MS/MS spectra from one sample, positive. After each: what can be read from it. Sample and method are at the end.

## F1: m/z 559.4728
LOW (up to 15%):
135.1163 [C10H15+]
MID (15 to 50%):
137.1329 [C10H17+]; 280.2365; 557.4940; 123.0403
HIGH (over 50%):
279.2326 [C18H31O2+]; 109.1010 [C8H13+]; 123.1158 [C9H15+]; 95.0857 [C7H11+]; 81.0698 [C6H9+]
-> Ion formula probably C36H63O4+. A better scan would help confirm this. Observed at 468 s.

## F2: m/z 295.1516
MID (15 to 50%):
293.1355; 235.0946 [C11H16NaO4+ loss of C3H8O]; 235.1318 [C14H19O3+ loss of H5NaO2]; 295.1499 [C14H24NaO5+ precursor]; 195.0976 [C9H16NaO3+]; 223.0937; 121.0842 [C5H13O3+]; 123.0771 [C6H12NaO+]
HIGH (over 50%):
237.1100; 179.0665 [C8H12NaO3+]
-> Ion formula probably C14H24NaO5+. Observed at 469 s.
Candidates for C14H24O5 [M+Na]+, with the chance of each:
1,2-bis[(4S)-2,2-dimethyl-1,3-dioxolan-4-yl]but-3-en-2-ol, C=CC(O)(CC1COC(C)(C)O1)C1COC(C)(C)O1: 0.15
other: 0.85

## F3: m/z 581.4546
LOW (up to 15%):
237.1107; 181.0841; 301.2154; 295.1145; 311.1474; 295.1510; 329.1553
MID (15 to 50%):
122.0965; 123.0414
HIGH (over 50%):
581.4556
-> Ion formula probably C36H62NaO4+. A better scan would help confirm this. Observed at 469 s.

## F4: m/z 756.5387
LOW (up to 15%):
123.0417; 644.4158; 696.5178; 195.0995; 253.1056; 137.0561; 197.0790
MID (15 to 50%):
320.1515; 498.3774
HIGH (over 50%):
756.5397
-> Precursor loses C2H4O2 to 696.5178. No confident formula. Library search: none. Observed at 470 s.

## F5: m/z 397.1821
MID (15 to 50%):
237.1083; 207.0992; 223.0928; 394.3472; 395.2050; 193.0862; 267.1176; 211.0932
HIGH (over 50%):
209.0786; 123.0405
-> Ion formula probably C20H29O8+. A better scan would help confirm this. Much of the strong signal is not assigned to this ion. Observed at 488 s.

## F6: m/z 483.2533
MID (15 to 50%):
181.0813 [C8H14NaO3+]; 209.0785; 295.1500 [C14H24NaO5+]; 137.0570 [C6H10NaO2+]; 165.0508 [C7H10NaO3+]; 221.1129 [C11H18NaO3+]; 277.1386 [C14H22NaO4+]
HIGH (over 50%):
123.0412; 122.0961; 237.1082 [C11H18NaO4+]
-> Ion formula probably C23H40NaO9+. A better scan would help confirm this. Observed at 488 s.

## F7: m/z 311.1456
LOW (up to 15%):
137.0562 [C6H10NaO2+]
MID (15 to 50%):
309.1664; 309.1291; 123.0395; 179.0654; 121.0614 [C6H10NaO+]; 311.1455 [C14H24NaO6+ precursor]; 237.1104; 183.0632
HIGH (over 50%):
181.0824 [C8H14NaO3+]
-> Ion formula probably C14H24NaO6+. The call may need more than this one scan. Observed at 489 s.

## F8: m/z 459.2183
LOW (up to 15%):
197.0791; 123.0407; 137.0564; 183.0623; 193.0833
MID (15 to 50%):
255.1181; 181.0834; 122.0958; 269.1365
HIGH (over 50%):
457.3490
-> Ion formula probably C20H36NaO10+. Another ion of the same compound would help confirm this. Observed at 490 s.

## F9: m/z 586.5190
LOW (up to 15%):
197.0785; 122.0959 [C8H12N+]; 255.1212; 324.2900 [C20H38NO2+]; 181.0827
MID (15 to 50%):
583.4723; 329.1591; 307.2834; 123.0404
HIGH (over 50%):
306.2792 [C20H36NO+]
-> Ion formula probably C38H68NO3+. A better scan would help confirm this. Observed at 495 s.
Candidates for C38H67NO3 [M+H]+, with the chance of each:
CCCCCC=CCC=CCCCCCCCC(=O)NCCOC(=O)CCCCCCCC=CCC=CCCCCC (in silico): 0.09
CCCCCC=CCC=CCCCCCCCC(=O)N(CCO)C(=O)CCCCCCCC=CCC=CCCCCC: 0.07
other: 0.84

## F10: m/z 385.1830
LOW (up to 15%):
295.1502 [C14H24NaO5+ loss of C3H6O3]
MID (15 to 50%):
137.0579; 179.0671 [C8H12NaO3+]; 181.0834 [C8H14NaO3+]; 223.0961; 164.0786; 121.0613 [C6H10NaO+]
HIGH (over 50%):
255.1202; 123.0411; 183.0618 [C7H12NaO4+]
-> Ion formula probably C17H30NaO8+. Observed at 498 s.

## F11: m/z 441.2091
MID (15 to 50%):
237.1087 [C11H18NaO4+]; 267.1218 [C14H19O5+]; 121.0637 [C8H9O+]; 195.0995; 122.0966
HIGH (over 50%):
123.0401; 209.0788; 181.0821 [C8H14NaO3+]; 193.0828 [C9H14NaO3+]; 251.1254
-> Ion formula probably C20H34NaO9+. A better scan would help confirm this. Observed at 499 s.

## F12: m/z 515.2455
MID (15 to 50%):
255.1197; 267.1195; 197.0781 [C8H14NaO4+]; 137.0564 [C6H10NaO2+]; 513.2731; 237.1128 [C13H17O4+]; 122.0976
HIGH (over 50%):
123.0403; 181.0824 [C8H14NaO3+]; 195.0990 [C9H16NaO3+]
-> Ion formula probably C23H40NaO11+. A better scan would help confirm this. Observed at 507 s.

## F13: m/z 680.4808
LOW (up to 15%):
197.0789
MID (15 to 50%):
663.4540 [C42H64O4P+ loss of NH3]; 552.3316; 496.2684; 608.3938; 664.4579; 439.2041 [C26H32O4P+]
HIGH (over 50%):
551.3284 [C34H48O4P+]; 495.2648 [C30H40O4P+]; 607.3892 [C38H56O4P+ loss of C4H11N]
-> Likely Tris(2,4-di-tert-butylphenyl)phosphate, CC(C)(C)c1ccc(OP(=O)(Oc2ccc(C(C)(C)C)cc2C(C)(C)C)Oc2ccc(C(C)(C)C)cc2C(C)(C)C)c(C(C)(C)C)c1 (C42H63O4P, [M+NH4]+). Observed at 520 s.
Candidates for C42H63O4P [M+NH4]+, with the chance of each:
Tris(2,4-di-tert-butylphenyl)phosphate, CC(C)(C)c1ccc(OP(=O)(Oc2ccc(C(C)(C)C)cc2C(C)(C)C)Oc2ccc(C(C)(C)C)cc2C(C)(C)C)c(C(C)(C)C)c1: 0.77
other: 0.23

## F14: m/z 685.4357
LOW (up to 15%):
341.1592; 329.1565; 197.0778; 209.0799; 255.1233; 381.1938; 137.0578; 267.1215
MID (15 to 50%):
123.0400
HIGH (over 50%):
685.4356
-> Ion formula probably C42H63NaO4P+. Another ion of the same compound would help confirm this. Observed at 523 s.

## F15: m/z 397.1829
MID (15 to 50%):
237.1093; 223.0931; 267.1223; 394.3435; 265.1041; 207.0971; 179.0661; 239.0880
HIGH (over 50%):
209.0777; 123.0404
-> Ion formula probably C20H29O8+. A better scan would help confirm this. Much of the strong signal is not assigned to this ion. Observed at 529 s.

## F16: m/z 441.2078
MID (15 to 50%):
195.0974 [C9H16NaO3+]
HIGH (over 50%):
123.0398; 209.0774 [C9H14NaO4+]; 181.0813 [C8H14NaO3+]; 193.0827 [C9H14NaO3+]; 255.1195; 237.1091; 137.0567 [C6H10NaO2+]; 197.0774 [C8H14NaO4+]; 237.1477 [C14H21O3+]
-> Likely formula C20H34O9 ([M+Na]+, ion C20H34NaO9+). A better scan would help confirm this. Observed at 532 s.

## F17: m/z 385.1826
LOW (up to 15%):
137.0568 [C6H10NaO2+]; 138.0622; 223.0971
MID (15 to 50%):
183.0630; 123.0406; 181.0838; 121.0614 [C6H10NaO+]; 195.0998; 125.0194 [C4H6NaO3+]
HIGH (over 50%):
255.1194 [C11H20NaO5+]
-> Ion formula probably C17H30NaO8+. Observed at 538 s.

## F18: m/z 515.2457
MID (15 to 50%):
183.0632; 209.0778 [C7H9N6O2+]; 251.1255; 197.0778 [C6H9N6O2+]; 267.1211
HIGH (over 50%):
123.0407; 137.0564; 255.1205; 237.1095; 181.0821
-> Ion formula probably C21H35N6O9+. The call may need more than this one scan. Observed at 542 s.

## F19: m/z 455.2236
MID (15 to 50%):
237.1099; 197.0781 [C8H14NaO4+]; 137.0561 [C6H10NaO2+]; 193.0850 [C11H13O3+]; 251.1258; 195.0979 [C9H16NaO3+]
HIGH (over 50%):
123.0413; 209.0781 [C9H14NaO4+]; 181.0832 [C8H14NaO3+]; 267.1204
-> Ion formula probably C21H36NaO9+. A better scan would help confirm this. Observed at 543 s.

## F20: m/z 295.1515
MID (15 to 50%):
235.1308; 295.1547; 123.0410; 121.0885; 235.0948 [C11H16NaO4+ loss of C3H8O]; 207.1005 [C12H15O3+ loss of C2H9NaO2]; 195.0983 [C9H16NaO3+]; 293.1341
HIGH (over 50%):
179.0679 [C8H12NaO3+]; 237.1098
-> Ion formula probably C14H24NaO5+. Observed at 543 s.
Candidates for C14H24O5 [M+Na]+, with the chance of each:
1,2-bis[(4S)-2,2-dimethyl-1,3-dioxolan-4-yl]but-3-en-2-ol, C=CC(O)(CC1COC(C)(C)O1)C1COC(C)(C)O1: 0.15
other: 0.85

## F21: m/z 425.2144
MID (15 to 50%):
195.0989 [C9H16NaO3+]; 179.0669 [C8H12NaO3+]; 295.1523; 223.0942; 193.0829 [C9H14NaO3+]; 423.2326; 251.1230 [C12H20NaO4+]
HIGH (over 50%):
237.1090 [C11H18NaO4+]; 123.0414; 181.0823 [C8H14NaO3+]
-> Likely formula C20H34O8 ([M+Na]+, ion C20H34NaO8+). Observed at 543 s.

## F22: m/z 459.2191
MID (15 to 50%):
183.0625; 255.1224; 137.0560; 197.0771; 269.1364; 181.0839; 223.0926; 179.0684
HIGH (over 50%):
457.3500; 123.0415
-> Reads as magnesium adduct ion (MgC16H38N3O8Cl+). Observed at 544 s.

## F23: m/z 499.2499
MID (15 to 50%):
237.1099; 137.0562 [C6H10NaO2+]; 209.0793 [C11H13O4+]; 295.1511; 179.1038 [C9H16NaO2+]; 223.0930 [C10H16NaO4+]
HIGH (over 50%):
123.0408; 181.0829 [C8H14NaO3+]; 195.0982 [C9H16NaO3+]; 255.1213
-> Ion formula probably C23H40NaO10+. A better scan would help confirm this. Observed at 547 s.

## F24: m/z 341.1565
LOW (up to 15%):
207.0976 [C10H16NaO3+]; 137.0574 [C6H10NaO2+]; 210.0830
MID (15 to 50%):
183.0617 [C7H12NaO4+]; 123.0404; 341.1551 [C15H26NaO7+ precursor]; 121.0617 [C6H10NaO+]; 181.0839; 339.1467
HIGH (over 50%):
209.0785 [C9H14NaO4+]
-> Ion formula probably C15H26NaO7+. The call may need more than this one scan. Observed at 548 s.

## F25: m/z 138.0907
LOW (up to 15%):
108.0791 [C7H10N+ loss of CH2O]; 120.0798 [C8H10N+ loss of H2O]; 105.0449; 136.1111; 95.0721; 96.0792 [C6H10N+ loss of C2H2O]; 122.0904
MID (15 to 50%):
121.0870; 94.0651 [C6H8N+ loss of C2H4O]
HIGH (over 50%):
138.0909 [C8H12NO+ precursor]
-> Likely formula C8H11NO ([M+H]+, ion C8H12NO+). Observed at 548 s.

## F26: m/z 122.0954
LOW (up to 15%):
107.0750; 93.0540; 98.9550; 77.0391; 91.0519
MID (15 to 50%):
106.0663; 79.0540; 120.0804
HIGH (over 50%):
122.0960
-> Ion formula probably C8H12N+. A better scan would help confirm this. Observed at 559 s.

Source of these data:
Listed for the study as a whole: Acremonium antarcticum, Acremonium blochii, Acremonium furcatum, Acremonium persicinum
MS platform: impact HD
Preparation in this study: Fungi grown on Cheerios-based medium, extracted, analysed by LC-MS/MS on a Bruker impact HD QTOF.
Method: LC-MS/MS, Bruker impact HD
Medium: Cheerios-based medium
Dataset: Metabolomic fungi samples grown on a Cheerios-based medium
